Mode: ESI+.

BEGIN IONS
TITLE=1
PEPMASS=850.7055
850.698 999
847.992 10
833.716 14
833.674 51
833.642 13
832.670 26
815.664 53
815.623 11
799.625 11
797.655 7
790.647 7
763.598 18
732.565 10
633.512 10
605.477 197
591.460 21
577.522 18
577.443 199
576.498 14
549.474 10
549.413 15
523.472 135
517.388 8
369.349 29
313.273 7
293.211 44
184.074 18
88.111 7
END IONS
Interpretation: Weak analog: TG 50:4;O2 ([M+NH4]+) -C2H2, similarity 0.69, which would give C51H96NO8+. tR 8.6 min.

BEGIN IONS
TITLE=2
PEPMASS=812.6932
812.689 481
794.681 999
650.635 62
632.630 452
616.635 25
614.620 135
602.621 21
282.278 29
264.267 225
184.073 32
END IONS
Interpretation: The ion is C48H94NO8+. tR 8.4 min.

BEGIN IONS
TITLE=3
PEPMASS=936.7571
936.746 999
919.723 55
918.748 19
901.722 544 C59H97O6+ (H2O + NH3 lost)
645.483 28
621.484 66 C41H65O4+
619.470 20
601.515 154 C39H69O4+
599.499 97
575.501 275 C37H67O4+
337.273 14
309.220 18
END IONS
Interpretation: Ion formula probably C59H102NO7+. tR 9.0 min.

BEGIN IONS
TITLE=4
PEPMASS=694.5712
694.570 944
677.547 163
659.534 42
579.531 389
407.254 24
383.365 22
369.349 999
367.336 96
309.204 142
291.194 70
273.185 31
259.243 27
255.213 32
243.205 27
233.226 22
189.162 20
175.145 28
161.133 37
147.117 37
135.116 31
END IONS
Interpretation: Neutral losses: NH3 to 677.547. Tentative formulas, best first: C40H76N3O6+ 0.43. tR 8.5 min.

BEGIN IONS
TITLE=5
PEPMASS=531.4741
531.474 610 C35H63O3+ (precursor)
475.449 144 C32H59O2+ (C3H4O lost)
475.412 999 C31H55O3+ (C4H8 lost)
419.346 739
219.175 98 C15H23O+
167.073 271
149.060 377 C9H9O2+
107.047 314
104.999 90
END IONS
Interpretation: [M+H]+ of C35H62O3; probably Irganox 1076, CCCCCCCCCCCCCCCCCCOC(=O)CCc1cc(C(C)(C)C)c(O)c(C(C)(C)C)c1 or a near isomer. Confidence 0.76. tR 8.3 min.
Chance of each structure for C35H62O3 [M+H]+: 76% Irganox 1076, CCCCCCCCCCCCCCCCCCOC(=O)CCc1cc(C(C)(C)C)c(O)c(C(C)(C)C)c1 | 24% other

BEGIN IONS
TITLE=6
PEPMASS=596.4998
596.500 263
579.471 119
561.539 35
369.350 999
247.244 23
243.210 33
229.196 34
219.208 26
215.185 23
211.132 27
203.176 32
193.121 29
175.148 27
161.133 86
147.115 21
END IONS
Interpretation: Fragments with one fitting formula: 161.133 C12H17+. Tentative formulas, best first: C37H67NNaO3+ 0.13. tR 8.3 min.

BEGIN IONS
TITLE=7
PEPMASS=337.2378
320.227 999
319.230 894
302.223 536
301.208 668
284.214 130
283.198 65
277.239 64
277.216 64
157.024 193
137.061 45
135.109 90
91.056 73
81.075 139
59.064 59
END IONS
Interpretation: Ion formula probably C20H33O4+. tR 8.8 min.

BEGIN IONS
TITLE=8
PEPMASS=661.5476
661.550 999 C45H73O3+ (precursor)
659.427 16
643.620 107
643.551 25 C45H71O2+ (H2O lost)
383.331 12
381.311 14
369.351 587 C27H45+
368.174 15
367.334 137 C27H43+
293.213 106 C18H29O3+
277.215 31 C18H29O2+
275.204 21
262.255 18
259.246 16
243.214 16
175.149 14
161.135 13
147.115 25
135.117 19
END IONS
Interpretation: Tentatively the lipid CE 18:4;O (C45H72O3, [M+H]+). Confidence 0.70. tR 8.3 min.

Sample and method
Organism or sample type: Rattus norvegicus
Time: 52 weeks of diet
Feeding state: Fast
Material: plasma
Genotype: high capacity runner
Treatment: caloric restriction 40%
Method: reversed phase LC-QTOF
Study: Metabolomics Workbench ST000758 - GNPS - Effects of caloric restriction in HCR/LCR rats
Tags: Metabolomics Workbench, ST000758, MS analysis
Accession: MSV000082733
